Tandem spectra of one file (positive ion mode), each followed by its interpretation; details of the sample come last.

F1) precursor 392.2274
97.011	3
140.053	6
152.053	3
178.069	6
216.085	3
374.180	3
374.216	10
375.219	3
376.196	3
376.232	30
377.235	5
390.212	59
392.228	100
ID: Best ion formula, uncertain: C22H34NO3S+. It comes off at 169 s.

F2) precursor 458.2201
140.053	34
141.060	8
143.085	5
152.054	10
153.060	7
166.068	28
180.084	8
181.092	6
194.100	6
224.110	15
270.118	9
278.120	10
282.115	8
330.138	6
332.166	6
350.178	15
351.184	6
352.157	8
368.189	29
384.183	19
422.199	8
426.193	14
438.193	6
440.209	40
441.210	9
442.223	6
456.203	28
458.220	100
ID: Best ion formula, uncertain: C22H36NO7S+. It comes off at 165 s.
Peak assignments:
m/z 143.085 C11H11+
m/z 181.092 C10H15NS+•
m/z 194.100 C11H16NS+
m/z 278.120 C15H20NO2S+
m/z 282.115 C14H20NO3S+
m/z 330.138 C15H24NO5S+
m/z 332.166 C19H26NO2S+
m/z 350.178 C19H28NO3S+
m/z 352.157 C18H26NO4S+
m/z 368.189 C19H30NO4S+
m/z 384.183 C19H30NO5S+
m/z 422.199 C22H32NO5S+
m/z 426.193 C21H32NO6S+
m/z 440.209 C22H34NO6S+
m/z 458.220 C22H36NO7S+ (precursor)

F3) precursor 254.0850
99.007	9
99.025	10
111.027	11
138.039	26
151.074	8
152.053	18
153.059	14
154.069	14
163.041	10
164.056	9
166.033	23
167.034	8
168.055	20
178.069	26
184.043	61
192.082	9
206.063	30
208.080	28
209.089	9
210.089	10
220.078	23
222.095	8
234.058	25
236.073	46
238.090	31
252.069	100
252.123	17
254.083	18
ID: Ion C12H16NO3S+, likely [M+H]+ of C12H15NO3S; structure open. It comes off at 192 s.

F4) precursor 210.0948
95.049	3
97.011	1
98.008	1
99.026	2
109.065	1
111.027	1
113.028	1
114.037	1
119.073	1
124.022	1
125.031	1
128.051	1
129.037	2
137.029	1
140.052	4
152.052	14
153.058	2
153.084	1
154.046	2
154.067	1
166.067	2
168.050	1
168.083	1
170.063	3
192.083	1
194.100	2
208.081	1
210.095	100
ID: Best ion formula, uncertain: C11H16NOS+. It comes off at 165 s.
Peak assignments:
m/z 95.049 C6H7O+
m/z 97.011 C5H5S+
m/z 99.026 C5H7S+
m/z 109.065 C7H9O+
m/z 111.027 C6H7S+
m/z 114.037 C5H8NS+
m/z 124.022 C6H6NS+
m/z 129.037 C6H9OS+
m/z 170.063 C8H12NOS+
m/z 192.083 C11H14NS+
m/z 210.095 C11H16NOS+ (precursor)

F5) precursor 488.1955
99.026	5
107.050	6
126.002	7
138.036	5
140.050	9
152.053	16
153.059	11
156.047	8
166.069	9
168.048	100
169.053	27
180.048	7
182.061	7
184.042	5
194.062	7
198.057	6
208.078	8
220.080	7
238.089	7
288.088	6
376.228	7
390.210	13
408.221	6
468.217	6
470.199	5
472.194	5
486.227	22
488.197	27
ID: Low-mass fragments fit 107.050 C7H7O+. Ranked ion formulas (unconfirmed): C22H34NO9S+ (81% of fragment height). It comes off at 185 s.

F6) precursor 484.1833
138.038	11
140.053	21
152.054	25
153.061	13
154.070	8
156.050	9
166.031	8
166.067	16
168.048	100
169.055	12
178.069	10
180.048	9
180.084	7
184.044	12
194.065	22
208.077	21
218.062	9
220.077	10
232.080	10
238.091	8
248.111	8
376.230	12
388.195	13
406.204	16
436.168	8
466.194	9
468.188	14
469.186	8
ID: Ranked ion formulas (unconfirmed): C19H34NO11S+ (92% of fragment height). It comes off at 195 s.

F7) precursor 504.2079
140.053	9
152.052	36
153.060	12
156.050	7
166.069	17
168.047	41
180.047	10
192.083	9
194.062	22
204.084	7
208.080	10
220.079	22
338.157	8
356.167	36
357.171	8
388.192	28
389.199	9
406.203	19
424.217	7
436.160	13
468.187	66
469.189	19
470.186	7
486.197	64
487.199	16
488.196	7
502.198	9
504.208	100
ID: Mass differences fit H2O to 486.197, 2 H2O to 468.187. Ranked ion formulas (unconfirmed): C26H34NO7S+ (97% of fragment height). It comes off at 180 s.

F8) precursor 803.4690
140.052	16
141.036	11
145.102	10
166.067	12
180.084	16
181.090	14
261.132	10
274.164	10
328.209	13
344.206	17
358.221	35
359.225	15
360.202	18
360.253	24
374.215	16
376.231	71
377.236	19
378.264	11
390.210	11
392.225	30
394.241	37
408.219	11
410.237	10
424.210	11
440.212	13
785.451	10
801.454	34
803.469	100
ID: Unassigned. It comes off at 193 s.

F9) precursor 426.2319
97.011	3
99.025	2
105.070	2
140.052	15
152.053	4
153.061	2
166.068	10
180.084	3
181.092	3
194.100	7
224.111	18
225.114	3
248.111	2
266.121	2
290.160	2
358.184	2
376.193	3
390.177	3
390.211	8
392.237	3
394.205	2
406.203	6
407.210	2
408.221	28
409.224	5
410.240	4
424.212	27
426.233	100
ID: Best ion formula, uncertain: C22H36NO5S+. A better scan would help confirm this. It comes off at 164 s.
Peak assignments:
m/z 97.011 C5H5S+
m/z 99.025 C5H7S+
m/z 105.070 C8H9+
m/z 181.092 C10H15NS+•
m/z 194.100 C11H16NS+
m/z 248.111 C14H18NOS+
m/z 266.121 C14H20NO2S+
m/z 358.184 C21H28NO2S+
m/z 376.193 C21H30NO3S+
m/z 390.211 C22H32NO3S+
m/z 394.205 C21H32NO4S+
m/z 408.221 C22H34NO4S+
m/z 426.233 C22H36NO5S+ (precursor)

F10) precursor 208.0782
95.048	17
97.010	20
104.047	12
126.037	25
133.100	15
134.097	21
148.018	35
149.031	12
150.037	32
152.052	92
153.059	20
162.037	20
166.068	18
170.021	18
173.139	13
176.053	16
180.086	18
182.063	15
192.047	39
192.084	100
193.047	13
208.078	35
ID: Mass differences fit C2H6O to 162.037. Ranked ion formulas (unconfirmed): C11H14NOS+ (70% of fragment height). Top candidate: [M+H]+ of C11H13NOS. If C11H14NOS+: peaks explained: 192.047 C10H10NOS+, 182.063 C9H12NOS+, 176.053 C10H10NS+, 162.037 C9H8NS+, 150.037 C8H8NS+, 134.097 C9H12N+, 133.100 C10H13+, 126.037 C6H8NS+, 97.010 C5H5S+, 95.048 C6H7O+. It comes off at 185 s.

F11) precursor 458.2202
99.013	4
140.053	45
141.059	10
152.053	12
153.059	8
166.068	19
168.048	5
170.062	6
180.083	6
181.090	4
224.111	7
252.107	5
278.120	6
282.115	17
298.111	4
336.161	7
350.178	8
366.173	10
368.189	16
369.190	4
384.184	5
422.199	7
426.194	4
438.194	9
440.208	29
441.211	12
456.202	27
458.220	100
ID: Best ion formula, uncertain: C22H36NO7S+. It comes off at 166 s.
Peak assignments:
m/z 181.090 C7H17O3S+
m/z 278.120 C15H20NO2S+
m/z 282.115 C14H20NO3S+
m/z 298.111 C14H20NO4S+
m/z 350.178 C19H28NO3S+
m/z 366.173 C19H28NO4S+
m/z 368.189 C19H30NO4S+
m/z 384.184 C19H30NO5S+
m/z 422.199 C22H32NO5S+
m/z 426.194 C21H32NO6S+
m/z 440.208 C22H34NO6S+
m/z 458.220 C22H36NO7S+ (precursor)

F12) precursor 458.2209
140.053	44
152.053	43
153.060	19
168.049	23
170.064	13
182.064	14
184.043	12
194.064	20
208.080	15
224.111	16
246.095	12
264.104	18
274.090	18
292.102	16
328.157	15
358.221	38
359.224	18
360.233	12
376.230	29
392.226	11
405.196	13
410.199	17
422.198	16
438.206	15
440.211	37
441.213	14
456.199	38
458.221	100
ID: Mass differences fit H2O to 440.211, 2 H2O to 422.198. It comes off at 171 s.

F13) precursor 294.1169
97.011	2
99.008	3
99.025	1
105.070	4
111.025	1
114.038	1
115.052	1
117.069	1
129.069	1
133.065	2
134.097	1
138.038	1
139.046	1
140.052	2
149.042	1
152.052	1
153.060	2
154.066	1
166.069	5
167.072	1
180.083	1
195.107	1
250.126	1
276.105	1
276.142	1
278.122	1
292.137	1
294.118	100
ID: Mass differences fit H2O to 276.105, CO2 to 250.126. Ranked ion formulas (unconfirmed): C15H20NO3S+ (88% of fragment height). Top candidate: [M+H]+ of C15H19NO3S. If C15H20NO3S+: fragment formulas: 276.105 C15H18NO2S+, 250.126 C14H20NOS+, 149.042 C9H9S+, 134.097 C9H12N+, 133.065 C9H9O+, 129.069 C10H9+, 117.069 C9H9+, 114.038 C5H8NS+, 111.025 C6H7S+, 105.070 C8H9+, 99.025 C5H7S+, 99.008 C4H3O3+, 97.011 C5H5S+. It comes off at 164 s.

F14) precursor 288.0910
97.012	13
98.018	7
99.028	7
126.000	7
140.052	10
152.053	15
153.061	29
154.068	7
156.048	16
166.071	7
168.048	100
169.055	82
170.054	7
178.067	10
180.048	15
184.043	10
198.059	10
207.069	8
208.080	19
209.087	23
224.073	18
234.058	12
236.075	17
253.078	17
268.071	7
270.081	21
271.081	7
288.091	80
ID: Best ion formula, uncertain: C12H18NO5S+. It comes off at 169 s.
Peak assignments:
m/z 97.012 C5H5S+
m/z 126.000 C5H4NOS+
m/z 156.048 C7H10NOS+
m/z 169.055 C8H11NOS+•
m/z 180.048 C9H10NOS+
m/z 184.043 C8H10NO2S+
m/z 198.059 C9H12NO2S+
m/z 207.069 C8H15O4S+
m/z 209.087 C11H15NOS+•
m/z 224.073 C11H14NO2S+
m/z 234.058 C12H12NO2S+
m/z 253.078 C12H15NO3S+•
m/z 270.081 C12H16NO4S+
m/z 288.091 C12H18NO5S+ (precursor)

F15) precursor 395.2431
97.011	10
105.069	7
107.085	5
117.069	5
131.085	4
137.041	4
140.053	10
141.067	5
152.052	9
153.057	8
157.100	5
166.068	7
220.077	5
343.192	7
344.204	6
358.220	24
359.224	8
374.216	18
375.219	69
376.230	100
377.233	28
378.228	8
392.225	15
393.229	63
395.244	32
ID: Best ion formula, uncertain: C22H35O6+. A better scan would help confirm this. It comes off at 195 s.

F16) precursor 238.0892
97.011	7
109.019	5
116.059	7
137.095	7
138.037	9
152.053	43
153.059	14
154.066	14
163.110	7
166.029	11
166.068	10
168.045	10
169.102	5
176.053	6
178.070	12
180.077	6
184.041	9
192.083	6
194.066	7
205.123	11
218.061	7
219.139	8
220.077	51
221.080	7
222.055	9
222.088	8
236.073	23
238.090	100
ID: Mass differences fit H2O to 220.077, CH2O2 to 192.083. It comes off at 182 s.

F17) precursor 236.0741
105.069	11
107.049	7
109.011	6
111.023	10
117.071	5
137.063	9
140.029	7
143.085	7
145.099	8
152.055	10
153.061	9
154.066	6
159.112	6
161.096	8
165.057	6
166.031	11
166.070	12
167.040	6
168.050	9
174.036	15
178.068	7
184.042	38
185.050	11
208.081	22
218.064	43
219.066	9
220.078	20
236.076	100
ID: Mass differences fit H2O to 218.064. Low-mass fragments fit 143.085 C11H11+. It comes off at 174 s.

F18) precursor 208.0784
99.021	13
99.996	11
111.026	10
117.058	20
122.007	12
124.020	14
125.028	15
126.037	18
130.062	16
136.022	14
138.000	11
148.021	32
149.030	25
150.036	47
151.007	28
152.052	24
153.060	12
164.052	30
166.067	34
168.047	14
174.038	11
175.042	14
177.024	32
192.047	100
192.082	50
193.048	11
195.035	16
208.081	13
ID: Not annotated. It comes off at 186 s.

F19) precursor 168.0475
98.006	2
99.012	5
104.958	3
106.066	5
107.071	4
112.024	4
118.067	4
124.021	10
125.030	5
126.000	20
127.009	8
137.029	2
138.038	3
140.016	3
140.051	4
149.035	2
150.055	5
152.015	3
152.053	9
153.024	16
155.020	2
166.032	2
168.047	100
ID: Ion C8H10NOS+, likely [M+H]+ of C8H9NOS; structure open. It comes off at 167 s.
Peak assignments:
m/z 98.006 C4H4NS+
m/z 106.066 C7H8N+
m/z 124.021 C6H6NS+
m/z 125.030 C6H7NS+•
m/z 126.000 C5H4NOS+
m/z 127.009 C5H5NOS+•
m/z 140.016 C6H6NOS+
m/z 153.024 C7H7NOS+•
Candidates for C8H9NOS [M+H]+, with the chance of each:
2-(2-methylcyclopropyl)-1,3-thiazole-5-carbaldehyde, CC1CC1c1ncc(C=O)s1 (0.17)
2-(2-methylcyclopropyl)-1,3-thiazole-4-carbaldehyde, CC1CC1c1nc(C=O)cs1 (0.04)
2-(cyclopropylmethyl)-1,3-thiazole-5-carbaldehyde, O=Cc1cnc(CC2CC2)s1 (0.03)
none of these (0.76)

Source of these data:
Organism or sample type: Cyanobacteria
Acquired on: maXis
Data set: Cyanobacteria Plate 32 33 34
Tags: cyanobacterial extracts
